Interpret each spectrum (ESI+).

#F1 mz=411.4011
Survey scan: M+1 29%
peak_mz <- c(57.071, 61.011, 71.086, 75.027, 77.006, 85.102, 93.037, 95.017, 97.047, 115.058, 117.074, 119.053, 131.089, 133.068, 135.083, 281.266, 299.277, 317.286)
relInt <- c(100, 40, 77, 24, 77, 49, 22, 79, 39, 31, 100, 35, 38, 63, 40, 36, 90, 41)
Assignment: Small ions: 85.102 C6H13+, 71.086 C5H11+. Formula: undetermined. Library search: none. Eluted at 1221 s. Energy setting: 30.

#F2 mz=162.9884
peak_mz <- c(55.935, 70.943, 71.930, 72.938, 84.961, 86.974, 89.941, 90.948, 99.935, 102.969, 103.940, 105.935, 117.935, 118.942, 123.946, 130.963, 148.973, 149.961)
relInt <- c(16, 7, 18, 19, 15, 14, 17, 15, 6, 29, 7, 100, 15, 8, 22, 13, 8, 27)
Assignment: Likely inorganic or metal-containing ion. Eluted at 1221 s. Energy setting: 30.

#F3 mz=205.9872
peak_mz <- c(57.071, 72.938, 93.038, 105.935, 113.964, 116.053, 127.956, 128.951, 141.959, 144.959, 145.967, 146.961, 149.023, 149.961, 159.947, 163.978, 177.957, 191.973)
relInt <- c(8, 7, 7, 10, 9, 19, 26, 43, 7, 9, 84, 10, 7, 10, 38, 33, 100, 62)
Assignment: Likely inorganic or metal-containing ion. Eluted at 1221 s. Energy setting: 30.

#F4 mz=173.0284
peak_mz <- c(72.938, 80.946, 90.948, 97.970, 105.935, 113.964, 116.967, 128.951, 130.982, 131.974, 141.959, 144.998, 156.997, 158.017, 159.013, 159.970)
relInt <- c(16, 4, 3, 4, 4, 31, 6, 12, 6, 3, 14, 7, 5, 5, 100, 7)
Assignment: Likely inorganic or metal-containing ion. Eluted at 1221 s. Energy setting: 30.

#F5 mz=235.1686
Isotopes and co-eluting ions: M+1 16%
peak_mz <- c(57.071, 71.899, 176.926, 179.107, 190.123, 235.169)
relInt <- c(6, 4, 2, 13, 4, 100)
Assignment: Likely formula C15H22O2 ([M+H]+, ion C15H23O2+). Eluted at 1221 s. Energy setting: 30.
Ranked candidates for C15H22O2 [M+H]+: 36% 3,5-Ditert-butyl-4-hydroxybenzaldehyde, CC(C)(C)c1cc(C=O)cc(C(C)(C)C)c1O; 6% 3,5-Di-tert-butylsalicylaldehyde, CC(C)(C)c1cc(C=O)c(O)c(C(C)(C)C)c1; 58% other
Assigned peaks: 57.071 = C4H9+; 179.107 = C11H15O2+ loss of C4H8; 235.169 = C15H23O2+ precursor

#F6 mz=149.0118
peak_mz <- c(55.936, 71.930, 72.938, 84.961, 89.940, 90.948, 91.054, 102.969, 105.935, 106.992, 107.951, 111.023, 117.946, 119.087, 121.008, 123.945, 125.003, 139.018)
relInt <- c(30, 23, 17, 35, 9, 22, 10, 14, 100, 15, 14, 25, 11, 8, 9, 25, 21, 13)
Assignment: Likely inorganic or metal-containing ion. Eluted at 1222 s. Energy setting: 30.

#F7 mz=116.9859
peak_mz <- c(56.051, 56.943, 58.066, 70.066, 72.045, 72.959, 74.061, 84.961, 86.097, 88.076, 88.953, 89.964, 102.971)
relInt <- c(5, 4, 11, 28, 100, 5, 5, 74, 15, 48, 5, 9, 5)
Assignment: Neutral losses: CH4O to 84.961. Formula: undetermined. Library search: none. Eluted at 1222 s. Energy setting: 30.

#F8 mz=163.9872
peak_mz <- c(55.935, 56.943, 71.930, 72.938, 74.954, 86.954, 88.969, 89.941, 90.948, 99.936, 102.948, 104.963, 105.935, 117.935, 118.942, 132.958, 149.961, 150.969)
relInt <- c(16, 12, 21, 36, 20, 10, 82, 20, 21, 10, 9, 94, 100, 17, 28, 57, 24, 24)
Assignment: Likely inorganic or metal-containing ion. Eluted at 1223 s. Energy setting: 30.

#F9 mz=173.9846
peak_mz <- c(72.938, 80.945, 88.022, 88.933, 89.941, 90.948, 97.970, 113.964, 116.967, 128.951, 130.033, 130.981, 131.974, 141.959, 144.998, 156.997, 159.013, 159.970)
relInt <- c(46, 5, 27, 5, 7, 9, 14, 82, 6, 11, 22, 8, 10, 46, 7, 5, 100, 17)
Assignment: Likely inorganic or metal-containing ion. Eluted at 1223 s. Energy setting: 30.

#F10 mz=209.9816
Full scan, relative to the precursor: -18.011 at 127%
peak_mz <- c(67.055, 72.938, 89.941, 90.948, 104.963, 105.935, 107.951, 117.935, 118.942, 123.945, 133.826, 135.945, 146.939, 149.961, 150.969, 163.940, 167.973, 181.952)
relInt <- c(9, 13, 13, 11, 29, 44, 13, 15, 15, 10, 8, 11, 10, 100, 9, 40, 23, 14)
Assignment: Likely inorganic or metal-containing ion. Eluted at 1223 s. Energy setting: 30.

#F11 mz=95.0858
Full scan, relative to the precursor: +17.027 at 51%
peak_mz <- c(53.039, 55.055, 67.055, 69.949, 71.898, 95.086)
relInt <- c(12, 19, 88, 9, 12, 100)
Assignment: Composition C7H11+; not identified further. A better scan would help confirm this. Eluted at 1224 s. Energy setting: 30.
Ranked candidates for C7H12O [M+H-H2O]+: 11% 2E,4Z-Heptadien-1-ol, CCC=CC=CCO; 89% other
Assigned peaks: 53.039 = C4H5+ loss of C3H6; 55.055 = C4H7+ loss of C3H4; 67.055 = C5H7+ loss of C2H4; 95.086 = C7H11+ precursor

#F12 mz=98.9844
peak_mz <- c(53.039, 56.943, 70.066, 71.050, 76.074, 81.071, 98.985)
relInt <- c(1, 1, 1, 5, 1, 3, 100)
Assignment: Formula: undetermined. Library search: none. Eluted at 1224 s. Energy setting: 30.

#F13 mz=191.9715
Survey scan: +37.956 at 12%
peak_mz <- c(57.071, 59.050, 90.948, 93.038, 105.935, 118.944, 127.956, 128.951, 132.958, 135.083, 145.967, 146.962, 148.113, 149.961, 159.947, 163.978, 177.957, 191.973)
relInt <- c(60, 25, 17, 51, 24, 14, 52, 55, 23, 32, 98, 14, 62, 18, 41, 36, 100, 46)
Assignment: Likely inorganic or metal-containing ion. Eluted at 1224 s. Energy setting: 30.

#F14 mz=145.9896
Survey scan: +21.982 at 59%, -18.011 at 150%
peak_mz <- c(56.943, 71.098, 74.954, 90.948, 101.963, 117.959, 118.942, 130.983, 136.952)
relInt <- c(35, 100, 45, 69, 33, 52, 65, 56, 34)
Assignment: Likely inorganic or metal-containing ion. Eluted at 1224 s. Energy setting: 30.

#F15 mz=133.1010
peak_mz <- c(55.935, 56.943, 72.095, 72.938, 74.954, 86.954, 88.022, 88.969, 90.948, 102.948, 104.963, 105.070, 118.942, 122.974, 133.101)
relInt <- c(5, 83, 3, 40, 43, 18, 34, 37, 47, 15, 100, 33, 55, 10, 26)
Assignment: Likely inorganic or metal-containing ion. Eluted at 1226 s. Energy setting: 30.

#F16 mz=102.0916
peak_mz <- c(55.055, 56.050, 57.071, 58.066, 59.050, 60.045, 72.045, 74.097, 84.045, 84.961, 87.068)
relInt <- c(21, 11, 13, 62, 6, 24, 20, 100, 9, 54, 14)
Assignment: Ion formula probably C5H12NO+. Eluted at 1226 s. Energy setting: 30.
Assigned peaks: 55.055 = C4H7+ loss of CH5NO; 56.050 = C3H6N+ loss of C2H6O; 57.071 = C4H9+ loss of CH3NO; 58.066 = C3H8N+ loss of C2H4O; 59.050 = C3H7O+ loss of C2H5N; 60.045 = C2H6NO+ loss of C3H6; 72.045 = C3H6NO+ loss of C2H6; 74.097 = C4H12N+ loss of CO

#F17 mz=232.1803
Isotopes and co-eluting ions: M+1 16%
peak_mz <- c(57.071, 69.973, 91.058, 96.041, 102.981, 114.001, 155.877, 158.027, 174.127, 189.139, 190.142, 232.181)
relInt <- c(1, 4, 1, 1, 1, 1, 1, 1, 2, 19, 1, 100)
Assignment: Ion formula probably C14H22N3+. A better scan would help confirm this. Eluted at 1226 s. Energy setting: 30.
Assigned peaks: 189.139 = C12H17N2+ loss of C2H5N; 232.181 = C14H22N3+ precursor

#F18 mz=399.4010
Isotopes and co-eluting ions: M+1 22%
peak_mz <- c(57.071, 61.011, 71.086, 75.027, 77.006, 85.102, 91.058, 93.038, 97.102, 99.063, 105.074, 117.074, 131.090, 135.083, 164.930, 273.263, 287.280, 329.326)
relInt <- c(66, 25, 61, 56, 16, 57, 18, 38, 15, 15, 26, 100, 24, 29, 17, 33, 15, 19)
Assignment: Small ions: 97.102 C7H13+, 85.102 C6H13+, 71.086 C5H11+. Formula: undetermined. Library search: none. Eluted at 1226 s. Energy setting: 30.

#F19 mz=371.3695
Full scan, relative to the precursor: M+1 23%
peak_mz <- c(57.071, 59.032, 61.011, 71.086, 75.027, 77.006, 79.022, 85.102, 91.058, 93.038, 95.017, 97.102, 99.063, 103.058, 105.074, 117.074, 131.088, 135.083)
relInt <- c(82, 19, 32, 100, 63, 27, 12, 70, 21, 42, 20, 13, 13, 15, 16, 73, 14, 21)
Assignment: Small ions: 97.102 C7H13+, 85.102 C6H13+, 71.086 C5H11+. Formula: undetermined. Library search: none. Eluted at 1227 s. Energy setting: 30.

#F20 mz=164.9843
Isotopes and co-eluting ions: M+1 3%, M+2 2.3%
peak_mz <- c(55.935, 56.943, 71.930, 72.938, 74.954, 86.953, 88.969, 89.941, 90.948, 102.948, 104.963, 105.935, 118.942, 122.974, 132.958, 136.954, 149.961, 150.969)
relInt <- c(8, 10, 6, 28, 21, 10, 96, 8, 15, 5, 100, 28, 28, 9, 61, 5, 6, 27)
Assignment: Likely inorganic or metal-containing ion. Eluted at 1227 s. Energy setting: 30.

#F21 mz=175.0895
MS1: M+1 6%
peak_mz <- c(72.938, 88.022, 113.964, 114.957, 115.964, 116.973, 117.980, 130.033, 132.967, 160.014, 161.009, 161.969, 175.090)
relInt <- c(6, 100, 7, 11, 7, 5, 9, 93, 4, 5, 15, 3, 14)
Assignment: Likely formula C7H14N2OS ([M+H]+, ion C7H15N2OS+). Eluted at 1227 s. Energy setting: 30.
Ranked candidates for C7H14N2OS [M+H]+: 36% N,N-dimethylmorpholine-4-carbothioamide, CN(C)C(=S)N1CCOCC1; 64% other
Assigned peaks: 88.022 = C3H6NS+ loss of C4H9NO; 130.033 = C5H8NOS+ loss of C2H7N; 175.090 = C7H15N2OS+ precursor

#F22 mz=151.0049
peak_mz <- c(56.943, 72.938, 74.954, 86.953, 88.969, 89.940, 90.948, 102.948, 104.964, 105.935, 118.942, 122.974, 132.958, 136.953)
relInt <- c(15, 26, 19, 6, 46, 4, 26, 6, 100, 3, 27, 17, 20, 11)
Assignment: Likely inorganic or metal-containing ion. Eluted at 1227 s. Energy setting: 30.

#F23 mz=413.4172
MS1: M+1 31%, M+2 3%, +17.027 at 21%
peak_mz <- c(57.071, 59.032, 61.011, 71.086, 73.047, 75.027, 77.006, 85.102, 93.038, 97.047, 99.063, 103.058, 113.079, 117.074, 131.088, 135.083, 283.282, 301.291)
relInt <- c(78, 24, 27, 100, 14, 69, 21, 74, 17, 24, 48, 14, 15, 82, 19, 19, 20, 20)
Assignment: Small ions: 85.102 C6H13+, 71.086 C5H11+. Formula: undetermined. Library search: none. Eluted at 1228 s. Energy setting: 30.

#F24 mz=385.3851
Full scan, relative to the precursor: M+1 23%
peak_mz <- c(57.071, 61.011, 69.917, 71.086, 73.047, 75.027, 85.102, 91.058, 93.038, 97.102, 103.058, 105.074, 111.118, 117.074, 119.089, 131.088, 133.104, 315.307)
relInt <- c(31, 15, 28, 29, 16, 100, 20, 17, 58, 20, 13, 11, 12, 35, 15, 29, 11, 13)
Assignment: Small ions: 111.118 C8H15+, 97.102 C7H13+, 85.102 C6H13+, 71.086 C5H11+. Formula: undetermined. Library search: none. Eluted at 1228 s. Energy setting: 30.

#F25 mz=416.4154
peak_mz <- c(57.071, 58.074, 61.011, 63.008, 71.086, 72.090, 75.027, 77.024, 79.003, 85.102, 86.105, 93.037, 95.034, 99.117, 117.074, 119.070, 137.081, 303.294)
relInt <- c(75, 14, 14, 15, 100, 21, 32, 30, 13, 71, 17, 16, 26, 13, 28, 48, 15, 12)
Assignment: Small ions: 119.070 C5H11O3+, 99.117 C7H15+, 85.102 C6H13+, 77.024 C2H5O3+, 71.086 C5H11+. Formula: undetermined. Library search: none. Eluted at 1228 s. Energy setting: 30.

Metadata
Organism or sample type: Homo sapiens
Instrument: Agilent 6545 QTOF
Extract: 80% methanol
Material: breast cancer cells
Genotype: KDM2B knockdown (shKDM2B)
Strain: MDA-MB-231
Sample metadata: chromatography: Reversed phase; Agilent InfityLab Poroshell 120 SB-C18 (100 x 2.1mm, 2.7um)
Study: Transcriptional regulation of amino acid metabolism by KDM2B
